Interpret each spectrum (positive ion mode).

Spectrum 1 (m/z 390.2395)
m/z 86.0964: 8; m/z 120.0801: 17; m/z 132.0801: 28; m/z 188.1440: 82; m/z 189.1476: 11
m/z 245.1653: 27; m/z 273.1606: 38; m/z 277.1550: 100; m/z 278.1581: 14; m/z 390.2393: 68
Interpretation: Ion formula probably C21H32N3O4+. Estimated probability 0.78. Retention time: 3.1 min.
Peak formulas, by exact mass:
390.2393 C21H32N3O4+ precursor
277.1550 C15H21N2O3+
273.1606 C16H21N2O2+
245.1653 C15H21N2O+
188.1440 C13H18N+
132.0801 C9H10N+
120.0801 C8H10N+
86.0964 C5H12N+

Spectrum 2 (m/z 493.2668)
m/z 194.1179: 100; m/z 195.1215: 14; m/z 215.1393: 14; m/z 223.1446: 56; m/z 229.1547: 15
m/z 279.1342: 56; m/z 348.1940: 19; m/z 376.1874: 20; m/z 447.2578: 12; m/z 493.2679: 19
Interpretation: Ion C24H37N4O7+, likely [M+H]+ of C24H36N4O7; structure open. Estimated probability 0.86. Retention time: 3.1 min.
Peak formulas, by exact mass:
493.2679 C24H37N4O7+ precursor
447.2578 C23H35N4O5+ (CH2O2 lost)
376.1874 C19H26N3O5+
348.1940 C23H26NO2+
279.1342 C14H19N2O4+
229.1547 C11H21N2O3+
223.1446 C12H19N2O2+
215.1393 C10H19N2O3+
194.1179 C11H16NO2+

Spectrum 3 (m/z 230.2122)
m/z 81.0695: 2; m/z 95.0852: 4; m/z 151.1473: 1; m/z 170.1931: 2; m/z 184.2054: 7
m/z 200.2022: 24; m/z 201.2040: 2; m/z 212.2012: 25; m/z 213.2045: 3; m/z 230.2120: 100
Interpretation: Ion C13H28NO2+, likely [M+H]+ of C13H27NO2; structure open. A better scan would help confirm this. Estimated probability 0.77. Retention time: 3.1 min.
Peak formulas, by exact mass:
230.2120 C13H28NO2+ precursor
212.2012 C13H26NO+ (H2O lost)
184.2054 C12H26N+ (CH2O2 lost)
151.1473 C11H19+ (C2H9NO2 lost)
95.0852 C7H11+
81.0695 C6H9+

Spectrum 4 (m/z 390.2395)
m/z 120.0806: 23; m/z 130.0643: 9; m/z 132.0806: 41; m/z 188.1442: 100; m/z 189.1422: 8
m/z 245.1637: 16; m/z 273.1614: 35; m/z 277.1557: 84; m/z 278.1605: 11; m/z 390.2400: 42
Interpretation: Ion formula probably C21H32N3O4+. Estimated probability 0.78. Retention time: 3.1 min.
Peak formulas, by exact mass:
390.2400 C21H32N3O4+ precursor
277.1557 C15H21N2O3+
245.1637 C15H21N2O+
188.1442 C13H18N+
132.0806 C9H10N+
130.0643 C9H8N+
120.0806 C8H10N+

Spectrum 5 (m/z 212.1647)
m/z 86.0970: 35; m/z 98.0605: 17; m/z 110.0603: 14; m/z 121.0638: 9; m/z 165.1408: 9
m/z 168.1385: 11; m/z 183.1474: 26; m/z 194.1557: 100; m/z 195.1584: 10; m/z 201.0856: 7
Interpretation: Ion C12H22NO2+, likely [M+H]+ of C12H21NO2; structure open. Retention time: 3.1 min.

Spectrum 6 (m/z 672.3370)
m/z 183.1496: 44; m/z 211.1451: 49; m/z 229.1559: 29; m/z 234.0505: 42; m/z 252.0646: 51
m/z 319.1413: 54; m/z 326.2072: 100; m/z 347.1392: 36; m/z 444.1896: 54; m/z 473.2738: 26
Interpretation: No formula scored well. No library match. Retention time: 3.1 min.

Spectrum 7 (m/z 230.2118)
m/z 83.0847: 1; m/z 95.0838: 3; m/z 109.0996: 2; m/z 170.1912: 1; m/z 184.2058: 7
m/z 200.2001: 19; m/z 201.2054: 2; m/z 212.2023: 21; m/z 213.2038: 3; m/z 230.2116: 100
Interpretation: Ion C13H28NO2+, likely [M+H]+ of C13H27NO2; structure open. Retention time: 3.1 min.

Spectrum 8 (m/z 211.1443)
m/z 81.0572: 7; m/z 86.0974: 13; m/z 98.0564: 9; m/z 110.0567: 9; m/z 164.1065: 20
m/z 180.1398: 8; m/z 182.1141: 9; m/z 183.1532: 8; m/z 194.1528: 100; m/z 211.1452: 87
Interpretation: Ion formula probably C11H19N2O2+. Retention time: 3.1 min.

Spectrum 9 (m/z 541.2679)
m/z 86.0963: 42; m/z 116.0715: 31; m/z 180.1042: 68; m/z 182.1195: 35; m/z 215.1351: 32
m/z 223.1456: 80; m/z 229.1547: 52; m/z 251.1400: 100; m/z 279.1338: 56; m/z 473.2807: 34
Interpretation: By mass alone: 116.0715 C5H10NO2+, 86.0963 C5H12N+. Possible markers: 86.0963 (leucine or isoleucine immonium). No formula scored well. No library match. Retention time: 3.1 min.

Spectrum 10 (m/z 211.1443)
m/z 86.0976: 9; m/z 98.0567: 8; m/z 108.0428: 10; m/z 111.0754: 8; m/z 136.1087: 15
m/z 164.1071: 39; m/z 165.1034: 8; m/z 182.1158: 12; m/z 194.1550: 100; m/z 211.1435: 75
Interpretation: Ion C11H19N2O2+, likely [M+H]+ of C11H18N2O2; structure open. Retention time: 3.1 min.

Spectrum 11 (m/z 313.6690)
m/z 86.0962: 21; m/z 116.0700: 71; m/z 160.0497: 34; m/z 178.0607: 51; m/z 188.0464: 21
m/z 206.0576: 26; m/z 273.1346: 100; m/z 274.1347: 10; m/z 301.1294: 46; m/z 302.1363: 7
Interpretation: By mass alone: 86.0962 C5H12N+. Possible markers: 86.0962 (leucine or isoleucine immonium). No formula scored well. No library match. Retention time: 3.1 min.

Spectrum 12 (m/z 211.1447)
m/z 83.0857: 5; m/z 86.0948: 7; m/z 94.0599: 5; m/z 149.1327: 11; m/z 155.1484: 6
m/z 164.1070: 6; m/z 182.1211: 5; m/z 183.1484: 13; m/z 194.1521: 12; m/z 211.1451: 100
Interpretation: Ion formula probably C11H19N2O2+. A better scan would help confirm this. Retention time: 3.1 min.

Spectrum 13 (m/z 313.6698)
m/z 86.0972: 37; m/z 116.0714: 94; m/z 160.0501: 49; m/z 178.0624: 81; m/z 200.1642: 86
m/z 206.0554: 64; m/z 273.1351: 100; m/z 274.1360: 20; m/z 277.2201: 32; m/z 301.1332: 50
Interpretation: By mass alone: 86.0972 C5H12N+. Possible markers: 86.0972 (leucine or isoleucine immonium). No formula scored well. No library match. Retention time: 3.2 min.

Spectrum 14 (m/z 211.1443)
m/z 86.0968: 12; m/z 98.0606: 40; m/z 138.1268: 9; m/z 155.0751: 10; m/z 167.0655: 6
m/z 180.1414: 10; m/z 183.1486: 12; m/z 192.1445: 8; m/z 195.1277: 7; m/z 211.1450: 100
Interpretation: Ion C11H19N2O2+, likely [M+H]+ of C11H18N2O2; structure open. Estimated probability 0.89. Retention time: 3.2 min.
Possible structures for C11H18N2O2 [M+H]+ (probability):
Cyclo(proline-leucine), CC(C)CC1NC(=O)C2CCCN2C1=O 11%
none of these 89%
Peak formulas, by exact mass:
211.1450 C11H19N2O2+ precursor
183.1486 C10H19N2O+ (CO lost)
138.1268 C9H16N+ (C2H3NO2 lost)
98.0606 C5H8NO+
86.0968 C5H12N+

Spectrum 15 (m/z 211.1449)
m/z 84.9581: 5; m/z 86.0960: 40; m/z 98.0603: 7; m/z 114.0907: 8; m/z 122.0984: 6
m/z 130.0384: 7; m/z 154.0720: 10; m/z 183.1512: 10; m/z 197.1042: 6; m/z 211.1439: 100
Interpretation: Ion C11H19N2O2+, likely [M+H]+ of C11H18N2O2; structure open. Estimated probability 0.81. Retention time: 3.2 min.
Possible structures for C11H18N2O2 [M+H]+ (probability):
Cyclo(proline-leucine), CC(C)CC1NC(=O)C2CCCN2C1=O 21%
none of these 79%
Peak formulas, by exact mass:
211.1439 C11H19N2O2+ precursor
114.0907 C6H12NO+ (C5H7NO lost)
98.0603 C5H8NO+
86.0960 C5H12N+

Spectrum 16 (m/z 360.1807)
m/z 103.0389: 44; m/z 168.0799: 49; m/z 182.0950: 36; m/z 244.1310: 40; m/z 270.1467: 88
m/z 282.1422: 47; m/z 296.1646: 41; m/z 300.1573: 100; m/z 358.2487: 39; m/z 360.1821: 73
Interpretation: Ion formula probably C20H26NO5+. Estimated probability 0.84. Retention time: 3.2 min.
Peak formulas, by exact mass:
360.1821 C20H26NO5+ precursor
300.1573 C18H22NO3+ (C2H4O2 lost)
296.1646 C19H22NO2+ (CH2O2 + H2O lost)
270.1467 C17H20NO2+ (C3H6O3 lost)
244.1310 C15H18NO2+
182.0950 C13H12N+
168.0799 C12H10N+
103.0389 C4H7O3+

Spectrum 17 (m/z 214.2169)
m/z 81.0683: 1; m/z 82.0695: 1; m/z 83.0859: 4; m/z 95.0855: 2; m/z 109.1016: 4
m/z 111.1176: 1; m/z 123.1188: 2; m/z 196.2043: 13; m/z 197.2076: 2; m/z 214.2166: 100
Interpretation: Ion C13H28NO+, likely [M+H]+ of C13H27NO; structure open. Estimated probability 0.72. Retention time: 3.2 min.
Peak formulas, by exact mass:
214.2166 C13H28NO+ precursor
196.2043 C13H26N+ (H2O lost)
111.1176 C8H15+
109.1016 C8H13+
95.0855 C7H11+
83.0859 C6H11+

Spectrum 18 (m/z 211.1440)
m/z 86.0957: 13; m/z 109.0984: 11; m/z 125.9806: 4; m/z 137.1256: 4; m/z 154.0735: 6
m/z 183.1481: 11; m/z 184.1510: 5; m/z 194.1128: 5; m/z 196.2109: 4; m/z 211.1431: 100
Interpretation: Ion C11H19N2O2+, likely [M+H]+ of C11H18N2O2; structure open. Retention time: 3.2 min.

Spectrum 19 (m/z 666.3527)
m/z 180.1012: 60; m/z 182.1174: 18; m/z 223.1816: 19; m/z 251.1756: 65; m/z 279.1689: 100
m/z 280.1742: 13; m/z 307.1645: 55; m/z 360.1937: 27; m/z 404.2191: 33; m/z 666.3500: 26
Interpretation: Ion formula probably C35H48N5O8+. Estimated probability 0.61. Retention time: 3.2 min.
Peak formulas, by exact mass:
666.3500 C35H48N5O8+ precursor
307.1645 C16H23N2O4+
279.1689 C15H23N2O3+
251.1756 C14H23N2O2+
223.1816 C13H23N2O+
182.1174 C10H16NO2+
180.1012 C10H14NO2+

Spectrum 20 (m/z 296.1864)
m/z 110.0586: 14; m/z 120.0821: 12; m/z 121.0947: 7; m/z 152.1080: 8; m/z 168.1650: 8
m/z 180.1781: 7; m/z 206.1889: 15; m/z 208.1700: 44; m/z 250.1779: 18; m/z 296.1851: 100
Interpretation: Ion formula probably C16H26NO4+. Retention time: 3.2 min.

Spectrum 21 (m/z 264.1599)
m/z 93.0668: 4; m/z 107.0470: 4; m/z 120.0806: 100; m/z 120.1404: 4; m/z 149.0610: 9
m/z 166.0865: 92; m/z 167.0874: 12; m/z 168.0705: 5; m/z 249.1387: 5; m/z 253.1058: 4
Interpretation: Ion C15H22NO3+, likely [M+H]+ of C15H21NO3; structure open. Class: Carboxylic acids and derivatives. A better scan would help confirm this. Estimated probability 0.92. Retention time: 3.3 min.
Possible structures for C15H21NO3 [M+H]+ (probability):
Phe-C6:0, CCCCCC(=O)NC(Cc1ccccc1)C(=O)O 25%
2-(4-methylpentanoylamino)-3-phenylpropanoic acid, CC(C)CCC(=O)NC(Cc1ccccc1)C(=O)O 6%
none of these 69%
Peak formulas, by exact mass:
166.0865 C9H12NO2+ (C6H10O lost)
120.0806 C8H10N+

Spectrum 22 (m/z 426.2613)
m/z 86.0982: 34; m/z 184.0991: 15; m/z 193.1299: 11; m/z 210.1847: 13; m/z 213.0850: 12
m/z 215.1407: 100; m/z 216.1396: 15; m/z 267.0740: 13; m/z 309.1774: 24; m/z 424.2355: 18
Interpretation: Ion formula probably C21H36N3O6+. A better scan would help confirm this. Estimated probability 0.77. Retention time: 3.3 min.
Peak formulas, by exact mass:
267.0740 C12H13NO6+•
215.1407 C13H17N3+•
213.0850 C9H13N2O4+
210.1847 C13H24NO+
184.0991 C12H12N2+•

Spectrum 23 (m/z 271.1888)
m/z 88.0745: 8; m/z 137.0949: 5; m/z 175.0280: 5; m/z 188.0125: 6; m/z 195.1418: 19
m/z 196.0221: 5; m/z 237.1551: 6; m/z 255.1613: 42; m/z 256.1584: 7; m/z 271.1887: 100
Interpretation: Ion formula probably C15H27O4+. The call may need more than this one scan. Retention time: 3.4 min.

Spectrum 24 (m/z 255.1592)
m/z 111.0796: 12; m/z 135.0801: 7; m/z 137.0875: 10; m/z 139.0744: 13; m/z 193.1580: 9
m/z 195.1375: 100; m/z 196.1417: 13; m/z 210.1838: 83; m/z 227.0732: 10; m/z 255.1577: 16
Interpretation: Ion C14H23O4+, likely [M+H]+ of C14H22O4; structure open. Estimated probability 0.75. Retention time: 3.4 min.
Peak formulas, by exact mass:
255.1577 C14H23O4+ precursor
195.1375 C12H19O2+ (C2H4O2 lost)
193.1580 C13H21O+ (CH2O3 lost)
139.0744 C8H11O2+
135.0801 C9H11O+
111.0796 C7H11O+

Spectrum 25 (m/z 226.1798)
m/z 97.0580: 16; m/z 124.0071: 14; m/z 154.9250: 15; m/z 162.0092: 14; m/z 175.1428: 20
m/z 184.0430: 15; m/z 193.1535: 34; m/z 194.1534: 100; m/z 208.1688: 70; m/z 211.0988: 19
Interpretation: Ion formula C13H24NO2+; adduct and structure open. Retention time: 3.4 min.

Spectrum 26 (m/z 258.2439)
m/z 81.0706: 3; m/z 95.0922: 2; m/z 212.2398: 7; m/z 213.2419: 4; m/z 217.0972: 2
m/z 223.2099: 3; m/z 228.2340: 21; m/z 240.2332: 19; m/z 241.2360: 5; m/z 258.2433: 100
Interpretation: Ion C15H32NO2+, likely [M+H]+ of C15H31NO2; structure open. Retention time: 3.5 min.

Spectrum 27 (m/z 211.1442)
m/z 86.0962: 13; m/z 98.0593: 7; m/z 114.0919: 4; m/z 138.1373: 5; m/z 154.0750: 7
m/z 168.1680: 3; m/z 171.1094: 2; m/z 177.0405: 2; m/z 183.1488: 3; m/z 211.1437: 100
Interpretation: Tentatively Cyclo(proline-leucine), CC(C)CC1NC(=O)C2CCCN2C1=O or a related isomer (C11H18N2O2, [M+H]+). Retention time: 3.5 min.

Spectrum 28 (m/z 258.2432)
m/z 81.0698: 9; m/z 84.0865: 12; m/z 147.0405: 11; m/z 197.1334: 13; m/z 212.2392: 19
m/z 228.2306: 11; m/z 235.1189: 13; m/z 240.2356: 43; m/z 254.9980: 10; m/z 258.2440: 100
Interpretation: Ion C15H32NO2+, likely [M+H]+ of C15H31NO2; structure open. Retention time: 3.5 min.

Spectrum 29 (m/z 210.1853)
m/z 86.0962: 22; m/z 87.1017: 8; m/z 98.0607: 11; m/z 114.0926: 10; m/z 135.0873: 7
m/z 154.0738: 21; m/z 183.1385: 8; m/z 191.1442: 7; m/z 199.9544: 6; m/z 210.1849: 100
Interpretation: Ion C13H24NO+, likely [M+H]+ of C13H23NO; structure open. Retention time: 3.6 min.

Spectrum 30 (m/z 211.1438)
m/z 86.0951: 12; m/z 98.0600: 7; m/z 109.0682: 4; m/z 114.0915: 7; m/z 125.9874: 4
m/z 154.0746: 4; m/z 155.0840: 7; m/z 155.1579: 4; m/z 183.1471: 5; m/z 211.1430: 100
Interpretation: Tentatively Cyclo(proline-leucine), CC(C)CC1NC(=O)C2CCCN2C1=O or a related isomer (C11H18N2O2, [M+H]+). Retention time: 3.7 min.

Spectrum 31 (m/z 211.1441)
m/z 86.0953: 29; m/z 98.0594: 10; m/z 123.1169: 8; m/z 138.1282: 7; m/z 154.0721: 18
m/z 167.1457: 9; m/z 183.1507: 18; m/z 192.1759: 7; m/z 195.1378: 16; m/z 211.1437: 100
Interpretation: Tentatively Cyclo(proline-leucine), CC(C)CC1NC(=O)C2CCCN2C1=O or a related isomer (C11H18N2O2, [M+H]+). Retention time: 3.7 min.

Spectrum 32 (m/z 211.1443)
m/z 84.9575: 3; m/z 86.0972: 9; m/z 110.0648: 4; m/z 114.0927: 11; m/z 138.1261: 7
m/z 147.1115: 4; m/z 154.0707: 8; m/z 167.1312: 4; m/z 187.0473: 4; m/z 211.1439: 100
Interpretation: Ion formula C11H19N2O2+; adduct and structure open. Retention time: 3.7 min.

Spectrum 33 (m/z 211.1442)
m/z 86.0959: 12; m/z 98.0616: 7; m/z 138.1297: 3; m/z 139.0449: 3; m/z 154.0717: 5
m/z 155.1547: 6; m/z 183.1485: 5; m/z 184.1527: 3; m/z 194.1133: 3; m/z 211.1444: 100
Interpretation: Tentatively Cyclo(proline-leucine), CC(C)CC1NC(=O)C2CCCN2C1=O or a related isomer (C11H18N2O2, [M+H]+). Retention time: 3.7 min.

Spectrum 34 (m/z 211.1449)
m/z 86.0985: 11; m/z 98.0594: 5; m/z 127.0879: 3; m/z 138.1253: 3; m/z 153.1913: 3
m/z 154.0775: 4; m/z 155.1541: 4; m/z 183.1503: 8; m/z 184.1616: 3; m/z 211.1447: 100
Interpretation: Ion formula C11H19N2O2+; adduct and structure open. A better scan would help confirm this. Retention time: 3.7 min.

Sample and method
Study organism: Homo sapiens
Mass spectrometer: maXis
Study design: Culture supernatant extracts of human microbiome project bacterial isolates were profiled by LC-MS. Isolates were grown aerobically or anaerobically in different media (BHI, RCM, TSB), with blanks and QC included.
Material: culture supernatant
Strain: Bacteroides dorei CL03T12C01
Medium: tryptic soy broth
Method: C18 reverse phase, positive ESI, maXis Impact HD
Extract: SPE, 100% methanol elution
Setting: anaerobic
Study: HMP cultures full set
